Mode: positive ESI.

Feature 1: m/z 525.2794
	mz 171.099 intensity 41 C7H16NaO3+
	mz 185.115 intensity 197 C8H18NaO3+
	mz 233.055 intensity 47 C7H15NaO5P+
	mz 247.070 intensity 22
	mz 251.065 intensity 49 C7H17NaO6P+
	mz 265.081 intensity 1000 C8H19NaO6P+
	mz 266.084 intensity 31
	mz 279.097 intensity 35
	mz 395.180 intensity 226 C15H33NaO8P+
Ion C22H47NaO10P+, likely [M+Na]+ of C22H47O10P; structure open. Confidence 0.81. Observed at 16.1 min.
Possible structures for C22H47O10P [M+Na]+ (probability): 19% CCCCOCCOCCOP(=O)(OCCOCCOCCC)OCCOCCOCCC (in silico); 81% not listed

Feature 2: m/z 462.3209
	mz 86.096 intensity 30
	mz 90.055 intensity 85 C3H8NO2+
	mz 104.107 intensity 1000 C5H14NO+
	mz 130.024 intensity 55
	mz 132.102 intensity 259 C6H14NO2+
	mz 145.100 intensity 40
	mz 147.116 intensity 35
	mz 159.115 intensity 36
	mz 208.062 intensity 39
	mz 209.131 intensity 41 C16H17+
	mz 211.148 intensity 44 C16H19+
	mz 213.163 intensity 38
	mz 225.162 intensity 41 C17H21+
	mz 227.143 intensity 45 C16H19O+
	mz 227.179 intensity 33
	mz 295.239 intensity 34
	mz 319.241 intensity 98 C24H31+
	mz 337.252 intensity 129 C24H33O+
[M+H-H2O]+ of C27H45NO6; probably Ala-CA, CC(NC(=O)CCC(C)C1CCC2C3C(O)CC4CC(O)CCC4(C)C3CC(O)C12C)C(=O)O or a near isomer. Class: Steroids and steroid derivatives. A better scan would help confirm this. Confidence 0.75. Observed at 16.2 min.
Possible structures for C27H45NO6 [M+H-H2O]+ (probability): 6% Ala-CA, CC(NC(=O)CCC(C)C1CCC2C3C(O)CC4CC(O)CCC4(C)C3CC(O)C12C)C(=O)O; 4% CC(CCC(=O)NCCC(=O)O)C1CCC2C3C(O)CC4CC(O)CCC4(C)C3CC(O)C12C; 90% not listed

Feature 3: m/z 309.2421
	mz 71.085 intensity 162 C5H11+
	mz 81.070 intensity 107 C6H9+
	mz 93.070 intensity 118 C7H9+
	mz 95.049 intensity 74 C6H7O+
	mz 95.085 intensity 117 C7H11+
	mz 99.080 intensity 169 C6H11O+
	mz 107.085 intensity 91 C8H11+
	mz 109.101 intensity 97 C8H13+
	mz 121.101 intensity 129 C9H13+
	mz 135.117 intensity 84 C10H15+
	mz 137.096 intensity 107 C9H13O+
	mz 139.111 intensity 89 C9H15O+
	mz 151.111 intensity 313 C10H15O+
	mz 165.127 intensity 108 C11H17O+
	mz 179.143 intensity 86 C12H19O+
	mz 221.153 intensity 142 C14H21O2+ loss of C5H12O
	mz 277.216 intensity 1000 C18H29O2+ loss of CH4O
	mz 309.242 intensity 197 C19H33O3+ (precursor)
Probably FA 18:3;O methyl ester, C19H32O3, as [M+H]+. Confidence 0.72. Observed at 16.2 min.

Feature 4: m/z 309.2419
	mz 71.085 intensity 157 C5H11+
	mz 81.070 intensity 113 C6H9+
	mz 93.070 intensity 121 C7H9+
	mz 95.085 intensity 112 C7H11+
	mz 99.080 intensity 170 C6H11O+
	mz 107.085 intensity 98 C8H11+
	mz 109.101 intensity 93 C8H13+
	mz 121.101 intensity 125 C9H13+
	mz 135.117 intensity 84 C10H15+
	mz 137.096 intensity 102 C9H13O+
	mz 139.111 intensity 84 C9H15O+
	mz 151.112 intensity 284 C10H15O+
	mz 165.127 intensity 108 C11H17O+
	mz 179.143 intensity 87 C12H19O+
	mz 221.153 intensity 132 C14H21O2+ loss of C5H12O
	mz 277.216 intensity 1000 C18H29O2+ loss of CH4O
	mz 278.219 intensity 118
	mz 309.242 intensity 184 C19H33O3+ (precursor)
Probably FA 18:3;O methyl ester, C19H32O3, as [M+H]+. Confidence 0.73. Observed at 16.3 min.

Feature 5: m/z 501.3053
	mz 69.070 intensity 139 C5H9+
	mz 83.049 intensity 66 C5H7O+
	mz 101.060 intensity 334 C5H9O2+
	mz 111.044 intensity 382 C6H7O2+
	mz 129.055 intensity 1000 C6H9O3+
	mz 130.058 intensity 81
	mz 147.065 intensity 724 C6H11O4+
	mz 148.068 intensity 62
	mz 151.112 intensity 40
	mz 179.107 intensity 98 C11H15O2+
	mz 183.101 intensity 132 C10H15O3+
	mz 197.117 intensity 86 C11H17O3+
	mz 201.112 intensity 309 C10H17O4+
	mz 202.116 intensity 38
	mz 215.128 intensity 160 C11H19O4+
	mz 216.131 intensity 28
	mz 269.175 intensity 34
	mz 415.233 intensity 30
Ion formula probably C26H45O9+. Confidence 0.70. Observed at 16.3 min.

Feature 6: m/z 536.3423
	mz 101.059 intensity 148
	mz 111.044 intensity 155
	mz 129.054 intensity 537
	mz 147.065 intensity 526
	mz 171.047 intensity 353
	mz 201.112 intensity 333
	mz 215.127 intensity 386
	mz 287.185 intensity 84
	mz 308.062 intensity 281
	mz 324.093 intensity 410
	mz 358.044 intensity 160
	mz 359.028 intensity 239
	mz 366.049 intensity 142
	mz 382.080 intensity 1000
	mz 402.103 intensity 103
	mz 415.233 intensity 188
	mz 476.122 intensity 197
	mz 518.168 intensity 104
Ion C26H50NO10+, likely [M+NH4]+ of C26H46O10; structure open. Some main peaks are unassigned, so the spectrum may be mixed. Observed at 16.3 min.

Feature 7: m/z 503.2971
	mz 57.070 intensity 20
	mz 73.065 intensity 1000 C4H9O+
	mz 89.059 intensity 382 C4H9O2+
	mz 98.984 intensity 83 H4O4P+
	mz 101.096 intensity 53 C6H13O+
	mz 107.070 intensity 23
	mz 124.999 intensity 32
	mz 131.106 intensity 243 C7H15O2+
	mz 145.122 intensity 158 C8H17O2+
	mz 187.036 intensity 130 C4H12O6P+
	mz 243.099 intensity 178 C8H20O6P+
Ion formula probably C22H48O10P+. Class: Organic phosphoric acids and derivatives. Confidence 0.81. Observed at 16.4 min.

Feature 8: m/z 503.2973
	mz 73.065 intensity 1000 C4H9O+
	mz 74.068 intensity 24
	mz 89.059 intensity 391 C4H9O2+
	mz 98.984 intensity 101 H4O4P+
	mz 101.096 intensity 56 C6H13O+
	mz 107.070 intensity 25
	mz 125.000 intensity 30
	mz 131.106 intensity 242 C7H15O2+
	mz 145.122 intensity 138 C8H17O2+
	mz 169.025 intensity 21
	mz 187.036 intensity 125 C4H12O6P+
	mz 243.099 intensity 176 C8H20O6P+
Ion formula probably C22H48O10P+. Confidence 0.81. Observed at 16.4 min.

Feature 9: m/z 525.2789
	mz 160.997 intensity 31
	mz 171.099 intensity 37
	mz 185.115 intensity 218 C8H18NaO3+
	mz 233.055 intensity 32
	mz 251.065 intensity 39
	mz 265.081 intensity 1000 C8H19NaO6P+
	mz 279.096 intensity 60 C9H21NaO6P+
	mz 395.180 intensity 193 C15H33NaO8P+
	mz 525.281 intensity 31 C22H47NaO10P+ (precursor)
Ion C22H47NaO10P+, likely [M+Na]+ of C22H47O10P; structure open. Confidence 0.81. Observed at 16.5 min.
Possible structures for C22H47O10P [M+Na]+ (probability): 19% CCCCOCCOCCOP(=O)(OCCOCCOCCC)OCCOCCOCCC (in silico); 81% not listed

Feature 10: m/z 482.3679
	mz 57.033 intensity 1000 C3H5O+
	mz 59.049 intensity 468 C3H7O+
	mz 69.069 intensity 48 C5H9+
	mz 75.043 intensity 73 C3H7O2+
	mz 81.070 intensity 262 C6H9+
	mz 83.085 intensity 31
	mz 97.065 intensity 144 C6H9O+
	mz 99.080 intensity 446 C6H11O+
	mz 101.096 intensity 84 C6H13O+
	mz 115.075 intensity 889 C6H11O2+
	mz 116.078 intensity 29
	mz 117.054 intensity 25
	mz 117.091 intensity 286 C6H13O2+
	mz 157.122 intensity 830 C9H17O2+
	mz 158.125 intensity 38
	mz 215.164 intensity 21
	mz 348.015 intensity 21
	mz 425.027 intensity 22
Ion C24H52NO8+, likely [M+NH4]+ of C24H48O8; structure open. Confidence 0.89. Observed at 16.6 min.
Possible structures for C24H48O8 [M+NH4]+ (probability): 22% C=CCOCC(C)OCC(C)OCC(C)OCC(C)OCC(C)OCC(C)OCC(C)O (in silico); 78% not listed

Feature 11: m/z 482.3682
	mz 57.033 intensity 1000 C3H5O+
	mz 58.037 intensity 28
	mz 59.049 intensity 491 C3H7O+
	mz 75.044 intensity 72 C3H7O2+
	mz 79.054 intensity 42 C6H7+
	mz 81.070 intensity 235 C6H9+
	mz 87.043 intensity 30
	mz 97.065 intensity 140 C6H9O+
	mz 99.080 intensity 379 C6H11O+
	mz 101.096 intensity 72 C6H13O+
	mz 115.075 intensity 703 C6H11O2+
	mz 117.091 intensity 192 C6H13O2+
	mz 147.115 intensity 23
	mz 157.122 intensity 787 C9H17O2+
	mz 158.125 intensity 69
	mz 266.137 intensity 21
Ion C24H52NO8+, likely [M+NH4]+ of C24H48O8; structure open. Confidence 0.89. Observed at 16.6 min.
Possible structures for C24H48O8 [M+NH4]+ (probability): 22% C=CCOCC(C)OCC(C)OCC(C)OCC(C)OCC(C)OCC(C)OCC(C)O (in silico); 78% not listed

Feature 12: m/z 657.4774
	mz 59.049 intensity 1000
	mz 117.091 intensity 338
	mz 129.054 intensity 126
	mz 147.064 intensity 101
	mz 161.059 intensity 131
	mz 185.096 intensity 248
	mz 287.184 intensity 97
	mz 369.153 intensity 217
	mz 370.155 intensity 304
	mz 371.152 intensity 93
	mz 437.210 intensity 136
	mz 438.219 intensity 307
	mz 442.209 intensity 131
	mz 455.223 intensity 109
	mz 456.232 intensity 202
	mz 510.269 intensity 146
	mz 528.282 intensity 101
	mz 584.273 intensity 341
[M+H]+ of C33H68O12, probably PPG (11), CC(O)COC(C)COC(C)COC(C)COC(C)COC(C)COC(C)COC(C)COC(C)COC(C)COC(C)CO. Observed at 16.6 min.

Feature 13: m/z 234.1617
	mz 69.070 intensity 126 C5H9+
	mz 81.070 intensity 124 C6H9+
	mz 83.085 intensity 391 C6H11+
	mz 86.060 intensity 76 C4H8NO+
	mz 95.085 intensity 124 C7H11+
	mz 97.065 intensity 125 C6H9O+
	mz 97.101 intensity 343 C7H13+
	mz 100.075 intensity 196 C5H10NO+
	mz 107.085 intensity 147 C8H11+
	mz 111.080 intensity 154 C7H11O+
	mz 114.091 intensity 192 C6H12NO+
	mz 121.101 intensity 156 C9H13+
	mz 125.096 intensity 120 C8H13O+
	mz 128.107 intensity 110 C7H14NO+
	mz 163.148 intensity 483
	mz 181.159 intensity 230
	mz 198.185 intensity 284 C12H24NO+ loss of HCl
	mz 234.162 intensity 1000 C12H25ClNO+ (precursor)
Ion formula probably C12H25ClNO+. Confidence 0.79. Observed at 16.7 min.

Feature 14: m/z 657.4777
	mz 57.033 intensity 63 C3H5O+
	mz 59.049 intensity 1000 C3H7O+
	mz 61.980 intensity 43
	mz 69.069 intensity 57 C5H9+
	mz 81.070 intensity 82 C6H9+
	mz 85.064 intensity 107 C5H9O+
	mz 97.064 intensity 82 C6H9O+
	mz 99.080 intensity 285 C6H11O+
	mz 115.075 intensity 190 C6H11O2+
	mz 117.091 intensity 340 C6H13O2+
	mz 157.122 intensity 45 C9H17O2+
	mz 161.060 intensity 205 C10H9O2+
	mz 181.118 intensity 42
	mz 185.096 intensity 262 C13H13O+
	mz 227.128 intensity 89 C12H19O4+
	mz 261.041 intensity 58
	mz 558.879 intensity 44
[M+H]+ of C33H68O12, probably PPG (11), CC(O)COC(C)COC(C)COC(C)COC(C)COC(C)COC(C)COC(C)COC(C)COC(C)COC(C)CO. Confidence 0.85. Observed at 16.9 min.
Possible structures for C33H68O12 [M+H]+ (probability): 85% PPG (11), CC(O)COC(C)COC(C)COC(C)COC(C)COC(C)COC(C)COC(C)COC(C)COC(C)COC(C)CO; 15% not listed

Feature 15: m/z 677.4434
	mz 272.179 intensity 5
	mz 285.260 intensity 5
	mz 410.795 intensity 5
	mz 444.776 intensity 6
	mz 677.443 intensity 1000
Composition C33H66NaO12+; not identified further. Another ion of the same compound would help confirm this. Observed at 17.1 min.

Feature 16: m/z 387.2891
	mz 95.085 intensity 73 C7H11+
	mz 107.085 intensity 76 C8H11+
	mz 115.075 intensity 126 C6H11O2+
	mz 145.101 intensity 116 C11H13+
	mz 147.117 intensity 77 C11H15+
	mz 159.117 intensity 125 C12H15+
	mz 185.133 intensity 76 C14H17+
	mz 199.148 intensity 205 C15H19+
	mz 209.133 intensity 74 C16H17+
	mz 213.164 intensity 220 C16H21+
	mz 227.143 intensity 148 C16H19O+
	mz 227.179 intensity 145 C17H23+
	mz 241.195 intensity 75 C18H25+
	mz 275.201 intensity 105 C18H27O2+
	mz 319.242 intensity 86 C24H31+ loss of CH8O3
	mz 337.253 intensity 131 C24H33O+ loss of CH6O2
	mz 369.279 intensity 1000 C25H37O2+ loss of H2O
	mz 370.282 intensity 309
[M+H-2H2O]+ of C25H42O5; probably Cholic Acid, Methyl Ester, COC(=O)CCC(C)C1CCC2C3C(O)CC4CC(O)CCC4(C)C3CC(O)C12C or a near isomer. Confidence 0.81. Observed at 17.2 min.
Possible structures for C25H42O5 [M+H-2H2O]+ (probability): 26% Cholic Acid, Methyl Ester, COC(=O)CCC(C)C1CCC2C3C(O)CC4CC(O)CCC4(C)C3CC(O)C12C; 74% not listed

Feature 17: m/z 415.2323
	mz 55.054 intensity 38
	mz 69.070 intensity 130 C5H9+
	mz 83.049 intensity 73 C5H7O+
	mz 101.060 intensity 359 C5H9O2+
	mz 111.044 intensity 391 C6H7O2+
	mz 112.047 intensity 24
	mz 129.055 intensity 1000 C6H9O3+
	mz 130.058 intensity 67
	mz 147.065 intensity 649 C6H11O4+
	mz 148.069 intensity 45
	mz 151.112 intensity 24
	mz 179.107 intensity 47 C11H15O2+
	mz 183.102 intensity 125 C10H15O3+
	mz 197.117 intensity 41 C11H17O3+
	mz 201.112 intensity 283 C10H17O4+
	mz 202.115 intensity 33
	mz 215.128 intensity 55 C11H19O4+
	mz 415.233 intensity 23 C21H35O8+ (precursor)
Ion C21H35O8+, likely [M+H]+ of C21H34O8; structure open. Confidence 0.85. Observed at 17.3 min.

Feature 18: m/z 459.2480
	mz 89.059 intensity 41
	mz 107.070 intensity 38
	mz 123.080 intensity 1000 C8H11O+
	mz 124.083 intensity 62
	mz 175.050 intensity 22
	mz 193.060 intensity 134 C9H9N2O3+
	mz 219.076 intensity 84 C11H11N2O3+
	mz 297.123 intensity 118 C17H17N2O3+
	mz 341.149 intensity 83 C19H21N2O4+
	mz 397.212 intensity 153 C23H29N2O4+ loss of C2H6O2
	mz 398.215 intensity 31
Ion C25H35N2O6+, likely [M+H]+ of C25H34N2O6; structure open. Confidence 0.90. Observed at 17.5 min.

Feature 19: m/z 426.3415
	mz 57.070 intensity 57 C4H9+
	mz 69.070 intensity 27
	mz 71.085 intensity 235 C5H11+
	mz 73.065 intensity 38
	mz 85.101 intensity 194 C6H13+
	mz 87.044 intensity 31
	mz 89.059 intensity 1000 C4H9O2+
	mz 90.054 intensity 25
	mz 107.070 intensity 68 C4H11O3+
	mz 117.091 intensity 34
	mz 130.086 intensity 25
	mz 133.086 intensity 496 C6H13O3+
	mz 151.096 intensity 24
	mz 177.112 intensity 86 C8H17O4+
	mz 195.122 intensity 20
	mz 214.180 intensity 37
	mz 319.242 intensity 28
	mz 337.253 intensity 52
[M+NH4]+ of C21H44O7; a weak lead is CCCCCCCCCOCCOCCOCCOCCOCCOCCO or something close to it. Class: Organooxygen compounds. Confidence 0.51. Observed at 17.6 min.
Possible structures for C21H44O7 [M+NH4]+ (probability): 37% CCCCCCCCCOCCOCCOCCOCCOCCOCCO; 4% CC(C)CCCCCCOCCOCCOCCOCCOCCOCCO (in silico); 59% not listed

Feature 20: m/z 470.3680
	mz 57.070 intensity 48 C4H9+
	mz 69.069 intensity 27
	mz 71.085 intensity 252 C5H11+
	mz 73.064 intensity 45 C4H9O+
	mz 85.101 intensity 199 C6H13+
	mz 87.044 intensity 42 C4H7O2+
	mz 89.059 intensity 1000 C4H9O2+
	mz 107.070 intensity 50 C4H11O3+
	mz 117.090 intensity 46 C6H13O2+
	mz 130.085 intensity 28
	mz 133.086 intensity 549 C6H13O3+
	mz 149.023 intensity 53
	mz 150.026 intensity 21
	mz 151.095 intensity 20
	mz 177.112 intensity 82 C8H17O4+
	mz 217.083 intensity 24
	mz 341.111 intensity 46
[M+NH4]+ of C23H48O8; a weak lead is CCCCCCCCCOCCOCCOCCOCCOCCOCCOCCO or something close to it. Confidence 0.52. Observed at 17.6 min.
Possible structures for C23H48O8 [M+NH4]+ (probability): 41% CCCCCCCCCOCCOCCOCCOCCOCCOCCOCCO; 3% CCC(C)CCCCCOCCOCCOCCOCCOCCOCCOCCO (in silico); 3% CC(C)CCCCCCOCCOCCOCCOCCOCCOCCOCCO (in silico); 53% not listed

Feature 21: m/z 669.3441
	mz 115.075 intensity 21 C6H11O2+
	mz 129.054 intensity 25 C6H9O3+
	mz 147.065 intensity 23 C6H11O4+
	mz 215.127 intensity 18 C11H19O4+
	mz 301.201 intensity 17 C16H29O5+
	mz 369.151 intensity 76 C16H26NaO8+
	mz 370.154 intensity 16
	mz 383.167 intensity 56 C17H28NaO8+
	mz 437.213 intensity 84 C21H34NaO8+
	mz 438.216 intensity 17
	mz 455.224 intensity 106 C21H36NaO9+
	mz 456.229 intensity 16
	mz 469.240 intensity 38 C22H38NaO9+
	mz 523.287 intensity 56 C26H44NaO9+
	mz 541.299 intensity 30 C28H45O10+
	mz 583.271 intensity 40 C27H44NaO12+ loss of C5H10O
	mz 584.276 intensity 14
	mz 669.344 intensity 1000 C32H54NaO13+ (precursor)
Ion C32H54NaO13+, likely [M+Na]+ of C32H54O13; structure open. Confidence 0.88. Observed at 17.7 min.

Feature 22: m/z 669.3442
	mz 97.064 intensity 19 C6H9O+
	mz 115.075 intensity 32 C6H11O2+
	mz 129.055 intensity 31 C6H9O3+
	mz 147.065 intensity 26 C6H11O4+
	mz 301.200 intensity 20 C16H29O5+
	mz 369.152 intensity 110 C16H26NaO8+
	mz 370.155 intensity 15
	mz 383.167 intensity 40 C17H28NaO8+
	mz 437.214 intensity 84 C21H34NaO8+
	mz 438.216 intensity 17
	mz 455.224 intensity 101 C21H36NaO9+
	mz 456.228 intensity 20
	mz 469.240 intensity 40 C22H38NaO9+
	mz 523.286 intensity 50 C26H44NaO9+
	mz 524.291 intensity 14
	mz 541.295 intensity 32
	mz 583.272 intensity 38
	mz 669.344 intensity 1000 C32H54NaO13+ (precursor)
Ion C32H54NaO13+, likely [M+Na]+ of C32H54O13; structure open. Confidence 0.88. Observed at 17.7 min.

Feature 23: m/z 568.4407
	mz 57.033 intensity 1000 C3H5O+
	mz 59.049 intensity 423 C3H7O+
	mz 69.069 intensity 89 C5H9+
	mz 73.064 intensity 162 C4H9O+
	mz 75.044 intensity 89 C3H7O2+
	mz 81.070 intensity 204 C6H9+
	mz 97.065 intensity 159 C6H9O+
	mz 99.080 intensity 449 C6H11O+
	mz 115.075 intensity 773 C6H11O2+
	mz 117.091 intensity 192 C6H13O2+
	mz 157.122 intensity 949 C9H17O2+
	mz 175.132 intensity 51 C9H19O3+
	mz 199.168 intensity 124
	mz 322.217 intensity 50
	mz 433.040 intensity 48
Ion C29H62NO9+, likely [M+NH4]+ of C29H58O9; structure open. Class: Organooxygen compounds. Confidence 0.86. Observed at 17.8 min.

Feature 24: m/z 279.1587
	mz 57.070 intensity 50 C4H9+
	mz 74.994 intensity 45
	mz 81.070 intensity 143 C6H9+
	mz 95.085 intensity 152 C7H11+
	mz 107.085 intensity 48 C8H11+
	mz 109.101 intensity 101 C8H13+
	mz 121.101 intensity 65 C9H13+
	mz 123.117 intensity 49 C9H15+
	mz 135.116 intensity 49 C10H15+
	mz 149.023 intensity 1000 C8H5O3+
	mz 149.095 intensity 111 C10H13O+
	mz 163.112 intensity 74 C11H15O+
	mz 191.106 intensity 108 C12H15O2+ loss of C4H8O2
	mz 205.158 intensity 47 C14H21O+ loss of C2H2O3
	mz 219.056 intensity 514
	mz 219.173 intensity 68
	mz 223.131 intensity 96 C13H19O3+ loss of C3H4O
	mz 236.116 intensity 63
Ion C16H23O4+, likely [M+H]+ of C16H22O4; structure open. Confidence 0.99. Observed at 18.0 min.
Possible structures for C16H22O4 [M+H]+ (probability): 30% Dibutyl phthalate, CCCCOC(=O)c1ccccc1C(=O)OCCCC; 5% Diisobutyl phthalate, CC(C)COC(=O)c1ccccc1C(=O)OCC(C)C; 65% not listed

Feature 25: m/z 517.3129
	mz 57.070 intensity 44 C4H9+
	mz 73.065 intensity 733 C4H9O+
	mz 83.085 intensity 25
	mz 89.059 intensity 1000 C4H9O2+
	mz 98.984 intensity 62 H4O4P+
	mz 101.096 intensity 59 C6H13O+
	mz 104.107 intensity 119
	mz 107.070 intensity 73 C4H11O3+
	mz 124.999 intensity 24
	mz 130.086 intensity 37
	mz 131.106 intensity 103 C7H15O2+
	mz 132.101 intensity 22
	mz 145.122 intensity 232 C8H17O2+
	mz 187.036 intensity 69 C4H12O6P+
	mz 243.099 intensity 66 C8H20O6P+
	mz 517.315 intensity 46 C23H50O10P+ (precursor)
Ion formula probably C23H50O10P+. Confidence 0.61. Observed at 18.1 min.

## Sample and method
Source given for the study: environmental samples
Acquired on: Q Exactive
Preparation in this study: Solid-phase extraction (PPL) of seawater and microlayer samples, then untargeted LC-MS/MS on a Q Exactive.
Extract: solid-phase extraction (PPL)
Material: sea surface microlayer
Setting: seaspray mesocosm
Study: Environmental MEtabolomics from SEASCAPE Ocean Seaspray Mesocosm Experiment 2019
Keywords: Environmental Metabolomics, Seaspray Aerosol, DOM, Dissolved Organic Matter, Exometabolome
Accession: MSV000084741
